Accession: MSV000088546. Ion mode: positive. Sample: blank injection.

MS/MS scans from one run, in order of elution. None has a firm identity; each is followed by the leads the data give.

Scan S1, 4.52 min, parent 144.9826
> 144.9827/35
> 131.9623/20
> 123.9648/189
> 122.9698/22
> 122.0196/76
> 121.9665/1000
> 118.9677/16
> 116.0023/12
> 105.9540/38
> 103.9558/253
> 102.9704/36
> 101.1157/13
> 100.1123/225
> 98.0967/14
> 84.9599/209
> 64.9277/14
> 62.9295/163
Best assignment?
Reads as inorganic or metal-containing ion. Confidence 0.80.

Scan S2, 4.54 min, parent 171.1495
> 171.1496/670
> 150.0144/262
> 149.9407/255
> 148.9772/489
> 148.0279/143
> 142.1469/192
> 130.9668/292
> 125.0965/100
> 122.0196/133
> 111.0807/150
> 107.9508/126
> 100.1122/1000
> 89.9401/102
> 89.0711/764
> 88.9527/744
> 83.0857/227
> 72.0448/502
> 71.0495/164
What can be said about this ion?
Likely formula C9H18N2O ([M+H]+, ion C9H19N2O+). Confidence 0.86.
Peak formulas, by exact mass: 171.1496 C9H19N2O+ (precursor); 125.0965 C8H13O+ (CH6N2 lost); 111.0807 C7H11O+ (C2H8N2 lost); 100.1122 C6H14N+ (C3H5NO lost); 89.0711 C3H9N2O+ (C6H10 lost); 83.0857 C6H11+ (C3H8N2O lost); 72.0448 C3H6NO+ (C6H13N lost); 71.0495 C4H7O+
Candidates for C9H18N2O [M+H]+, with the chance of each: 3-Cyclohexyl-1,1-dimethylurea, CN(C)C(=O)NC1CCCCC1, p=0.31; 1-Cyclohexyl-3-ethylurea, CCNC(=O)NC1CCCCC1, p=0.04; other, p=0.65

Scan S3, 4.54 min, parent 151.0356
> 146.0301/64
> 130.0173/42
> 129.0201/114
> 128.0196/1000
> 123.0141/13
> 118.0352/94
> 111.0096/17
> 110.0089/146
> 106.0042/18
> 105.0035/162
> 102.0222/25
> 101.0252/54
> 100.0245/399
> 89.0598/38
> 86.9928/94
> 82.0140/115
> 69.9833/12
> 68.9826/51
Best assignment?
Likely magnesium adduct ion: MgC5H7N2O2+. Confidence 0.79.

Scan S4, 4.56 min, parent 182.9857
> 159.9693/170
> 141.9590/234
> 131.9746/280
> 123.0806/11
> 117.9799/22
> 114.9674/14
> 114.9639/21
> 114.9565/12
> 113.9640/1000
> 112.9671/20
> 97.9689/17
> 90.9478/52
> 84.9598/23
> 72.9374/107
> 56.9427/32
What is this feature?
Reads as inorganic or metal-containing ion. Confidence 0.80.

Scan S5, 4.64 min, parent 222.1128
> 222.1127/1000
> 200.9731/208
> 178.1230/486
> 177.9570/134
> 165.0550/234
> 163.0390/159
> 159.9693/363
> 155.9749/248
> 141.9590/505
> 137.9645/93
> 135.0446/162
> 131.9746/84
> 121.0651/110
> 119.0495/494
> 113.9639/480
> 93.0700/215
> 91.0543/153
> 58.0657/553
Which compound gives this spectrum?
Best ion formula, uncertain: C12H16NO3+. Confidence 0.85.
Peak formulas, by exact mass: 222.1127 C12H16NO3+ (precursor); 178.1230 C11H16NO+ (CO2 lost); 165.0550 C9H9O3+ (C3H7N lost); 163.0390 C9H7O3+ (C3H9N lost); 135.0446 C8H7O2+ (C4H9NO lost); 121.0651 C8H9O+; 119.0495 C8H7O+; 93.0700 C7H9+; 91.0543 C7H7+; 58.0657 C3H8N+

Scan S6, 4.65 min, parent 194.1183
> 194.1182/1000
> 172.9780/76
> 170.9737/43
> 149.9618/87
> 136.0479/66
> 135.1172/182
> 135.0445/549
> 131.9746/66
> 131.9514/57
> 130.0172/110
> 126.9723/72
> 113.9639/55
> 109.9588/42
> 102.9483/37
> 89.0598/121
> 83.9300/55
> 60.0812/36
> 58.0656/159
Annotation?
Best ion formula, uncertain: C11H16NO2+. Confidence 0.66.
Peak formulas, by exact mass: 194.1182 C11H16NO2+ (precursor); 135.1172 C10H15+ (CHNO2 lost); 135.0445 C8H7O2+ (C3H9N lost); 60.0812 C3H10N+; 58.0656 C3H8N+
Candidates for C11H16NO2 [M]+, with the chance of each: (3-carboxyphenyl)methyl-trimethylazanium, C[N+](C)(C)Cc1cccc(C(=O)O)c1, p=0.47; (4-carboxyphenyl)methyl-trimethylazanium, C[N+](C)(C)Cc1ccc(C(=O)O)cc1, p=0.05; other, p=0.48

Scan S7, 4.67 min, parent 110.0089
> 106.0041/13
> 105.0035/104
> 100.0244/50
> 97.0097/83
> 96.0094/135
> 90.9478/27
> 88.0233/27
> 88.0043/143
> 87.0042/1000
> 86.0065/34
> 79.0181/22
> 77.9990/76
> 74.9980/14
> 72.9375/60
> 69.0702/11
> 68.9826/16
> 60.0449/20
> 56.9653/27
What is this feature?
Likely magnesium adduct ion: MgC3H4NO2+. Confidence 0.94.

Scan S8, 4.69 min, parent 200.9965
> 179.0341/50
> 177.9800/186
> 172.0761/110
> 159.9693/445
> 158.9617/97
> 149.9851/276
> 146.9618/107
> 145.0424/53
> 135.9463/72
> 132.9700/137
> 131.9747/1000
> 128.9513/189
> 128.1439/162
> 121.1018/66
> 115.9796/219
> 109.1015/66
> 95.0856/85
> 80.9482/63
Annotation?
Reads as inorganic or metal-containing ion. Confidence 0.80.

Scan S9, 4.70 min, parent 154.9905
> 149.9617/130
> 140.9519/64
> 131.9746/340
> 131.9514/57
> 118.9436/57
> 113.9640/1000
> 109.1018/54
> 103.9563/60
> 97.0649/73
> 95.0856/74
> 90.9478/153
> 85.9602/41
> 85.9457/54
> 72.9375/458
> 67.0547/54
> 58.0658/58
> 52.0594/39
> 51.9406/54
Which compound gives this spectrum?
Reads as inorganic or metal-containing ion. Confidence 0.80.

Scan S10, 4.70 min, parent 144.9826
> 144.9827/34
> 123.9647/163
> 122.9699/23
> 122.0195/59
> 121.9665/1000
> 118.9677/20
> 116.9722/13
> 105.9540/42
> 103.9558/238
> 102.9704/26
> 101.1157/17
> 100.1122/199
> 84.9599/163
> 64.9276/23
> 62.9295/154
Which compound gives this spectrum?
Reads as inorganic or metal-containing ion. Confidence 0.80.

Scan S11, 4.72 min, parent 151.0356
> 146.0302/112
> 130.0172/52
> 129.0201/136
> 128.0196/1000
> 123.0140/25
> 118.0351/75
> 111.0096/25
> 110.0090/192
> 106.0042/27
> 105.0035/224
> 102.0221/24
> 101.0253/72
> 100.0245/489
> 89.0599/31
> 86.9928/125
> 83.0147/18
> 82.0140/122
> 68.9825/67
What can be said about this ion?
Likely magnesium adduct ion: MgC5H7N2O2+. Confidence 0.79.

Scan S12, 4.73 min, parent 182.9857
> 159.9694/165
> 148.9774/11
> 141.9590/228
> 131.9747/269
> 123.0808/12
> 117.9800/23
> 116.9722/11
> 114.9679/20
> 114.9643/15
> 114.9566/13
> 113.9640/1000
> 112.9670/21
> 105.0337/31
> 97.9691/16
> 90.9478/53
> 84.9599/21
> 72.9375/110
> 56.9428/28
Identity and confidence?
Reads as inorganic or metal-containing ion. Confidence 0.80.

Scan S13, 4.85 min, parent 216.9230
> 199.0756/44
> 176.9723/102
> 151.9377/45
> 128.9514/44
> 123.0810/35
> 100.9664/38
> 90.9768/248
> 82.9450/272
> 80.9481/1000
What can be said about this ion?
Likely salt cluster ion: C2O2ClF3Na3+. Confidence 0.97.

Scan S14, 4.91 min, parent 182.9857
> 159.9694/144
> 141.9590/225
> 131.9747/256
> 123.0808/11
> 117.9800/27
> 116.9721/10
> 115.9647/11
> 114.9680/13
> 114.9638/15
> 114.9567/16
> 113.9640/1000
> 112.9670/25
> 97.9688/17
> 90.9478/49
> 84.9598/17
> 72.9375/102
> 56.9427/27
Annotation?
Reads as inorganic or metal-containing ion. Confidence 0.80.

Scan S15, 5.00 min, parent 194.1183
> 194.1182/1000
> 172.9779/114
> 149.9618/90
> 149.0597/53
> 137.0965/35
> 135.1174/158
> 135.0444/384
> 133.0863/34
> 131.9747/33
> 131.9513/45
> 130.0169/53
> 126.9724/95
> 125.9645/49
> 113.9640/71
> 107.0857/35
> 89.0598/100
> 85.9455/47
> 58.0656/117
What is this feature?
Best ion formula, uncertain: C11H16NO2+. Confidence 0.62.
Peak formulas, by exact mass: 194.1182 C11H16NO2+ (precursor); 149.0597 C9H9O2+ (C2H7N lost); 137.0965 C9H13O+ (C2H3NO lost); 135.1174 C10H15+ (CHNO2 lost); 135.0444 C8H7O2+ (C3H9N lost); 107.0857 C8H11+ (C3H5NO2 lost); 58.0656 C3H8N+
Candidates, with the chance of each: (3-carboxyphenyl)methyl-trimethylazanium, C[N+](C)(C)Cc1cccc(C(=O)O)c1 as [M]+, p=0.34; (4-carboxyphenyl)methyl-trimethylazanium, C[N+](C)(C)Cc1ccc(C(=O)O)cc1 as [M]+, p=0.12; 1,3-Benzodioxolylbutanamine, CCC(N)Cc1ccc2c(c1)OCO2 as [M+H]+, p=0.05; other, p=0.49

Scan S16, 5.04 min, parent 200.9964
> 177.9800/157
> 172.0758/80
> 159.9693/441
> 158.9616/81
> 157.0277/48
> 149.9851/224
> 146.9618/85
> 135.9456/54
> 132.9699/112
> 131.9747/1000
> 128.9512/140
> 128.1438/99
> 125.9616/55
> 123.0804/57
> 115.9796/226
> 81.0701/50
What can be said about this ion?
Reads as inorganic or metal-containing ion. Confidence 0.80.

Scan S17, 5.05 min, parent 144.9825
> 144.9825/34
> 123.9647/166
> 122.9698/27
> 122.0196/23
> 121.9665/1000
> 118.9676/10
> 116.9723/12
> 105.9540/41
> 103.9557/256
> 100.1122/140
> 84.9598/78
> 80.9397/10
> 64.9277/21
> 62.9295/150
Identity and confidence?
Reads as inorganic or metal-containing ion. Confidence 0.80.

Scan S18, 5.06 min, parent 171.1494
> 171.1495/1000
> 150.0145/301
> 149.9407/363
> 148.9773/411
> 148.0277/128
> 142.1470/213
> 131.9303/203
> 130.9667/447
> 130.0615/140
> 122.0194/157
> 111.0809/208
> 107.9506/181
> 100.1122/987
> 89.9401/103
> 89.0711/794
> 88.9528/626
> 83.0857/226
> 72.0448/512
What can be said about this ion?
Likely formula C9H18N2O ([M+H]+, ion C9H19N2O+).

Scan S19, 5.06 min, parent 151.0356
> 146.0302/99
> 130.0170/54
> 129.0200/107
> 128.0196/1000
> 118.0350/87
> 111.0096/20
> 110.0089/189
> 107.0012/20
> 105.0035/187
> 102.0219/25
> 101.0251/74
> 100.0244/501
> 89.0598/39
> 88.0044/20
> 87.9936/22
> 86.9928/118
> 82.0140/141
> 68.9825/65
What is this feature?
Likely magnesium adduct ion: MgC5H7N2O2+. Confidence 0.79.

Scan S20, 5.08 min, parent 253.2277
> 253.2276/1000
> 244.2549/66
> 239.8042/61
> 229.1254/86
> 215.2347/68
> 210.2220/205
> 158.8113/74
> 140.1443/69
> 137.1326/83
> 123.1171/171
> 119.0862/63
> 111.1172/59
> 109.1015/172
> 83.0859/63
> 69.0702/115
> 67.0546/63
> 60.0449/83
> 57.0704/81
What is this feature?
Best ion formula, uncertain: C15H29N2O+. Confidence 0.75.
Peak formulas, by exact mass: 253.2276 C15H29N2O+ (precursor); 210.2220 C14H28N+ (HNCO lost); 140.1443 C9H18N+; 137.1326 C10H17+; 123.1171 C9H15+; 119.0862 C9H11+; 111.1172 C8H15+; 109.1015 C8H13+; 83.0859 C6H11+; 69.0702 C5H9+; 67.0546 C5H7+; 60.0449 C2H6NO+; 57.0704 C4H9+
Candidates for C15H28N2O [M+H]+, with the chance of each: bis(3-ethylpiperidin-1-yl)methanone, CCC1CCCN(C(=O)N2CCCC(CC)C2)C1, p=0.05; 2-[2-[(E)-dec-5-enyl]-1,2-dihydroimidazol-3-yl]ethanol, CCCCC=CCCCCC1NC=CN1CCO, p=0.04; CC1C(N)CCC(C(=O)NC2CC2(C)C)C1(C)C, p=0.04; other, p=0.87

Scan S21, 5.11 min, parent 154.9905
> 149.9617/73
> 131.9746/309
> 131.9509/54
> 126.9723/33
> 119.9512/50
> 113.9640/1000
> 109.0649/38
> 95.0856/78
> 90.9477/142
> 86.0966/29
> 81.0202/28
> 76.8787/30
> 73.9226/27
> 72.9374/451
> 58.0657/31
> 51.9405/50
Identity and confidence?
Reads as inorganic or metal-containing ion. Confidence 0.80.

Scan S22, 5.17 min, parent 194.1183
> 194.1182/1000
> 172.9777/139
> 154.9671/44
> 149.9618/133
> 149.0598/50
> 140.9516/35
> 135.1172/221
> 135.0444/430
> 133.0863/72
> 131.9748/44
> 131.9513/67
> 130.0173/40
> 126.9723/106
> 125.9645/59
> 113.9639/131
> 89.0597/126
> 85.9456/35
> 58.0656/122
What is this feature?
Likely formula C11H15NO2 ([M+H]+, ion C11H16NO2+). A better scan would help confirm this. Confidence 0.76.
Peak formulas, by exact mass: 194.1182 C11H16NO2+ (precursor); 149.0598 C9H9O2+ (C2H7N lost); 135.1172 C10H15+ (CHNO2 lost); 135.0444 C8H7O2+ (C3H9N lost); 58.0656 C3H8N+

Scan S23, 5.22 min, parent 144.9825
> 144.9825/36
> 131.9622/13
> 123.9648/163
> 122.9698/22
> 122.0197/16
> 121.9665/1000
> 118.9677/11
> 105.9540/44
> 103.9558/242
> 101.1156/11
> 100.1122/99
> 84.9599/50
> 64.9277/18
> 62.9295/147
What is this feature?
Reads as inorganic or metal-containing ion. Confidence 0.80.

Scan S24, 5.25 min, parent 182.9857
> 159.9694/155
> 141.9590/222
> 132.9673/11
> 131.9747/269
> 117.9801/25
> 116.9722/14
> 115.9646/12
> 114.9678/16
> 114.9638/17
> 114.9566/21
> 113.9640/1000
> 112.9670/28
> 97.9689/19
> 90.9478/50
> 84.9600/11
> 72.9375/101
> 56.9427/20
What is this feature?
Reads as inorganic or metal-containing ion. Confidence 0.80.

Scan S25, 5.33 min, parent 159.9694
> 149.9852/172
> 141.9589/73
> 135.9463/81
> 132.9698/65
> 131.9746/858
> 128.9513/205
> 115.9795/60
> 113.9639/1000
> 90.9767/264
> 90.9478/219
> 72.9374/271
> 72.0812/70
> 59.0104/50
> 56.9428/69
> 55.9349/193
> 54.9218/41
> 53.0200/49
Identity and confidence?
Reads as inorganic or metal-containing ion. Confidence 0.80.
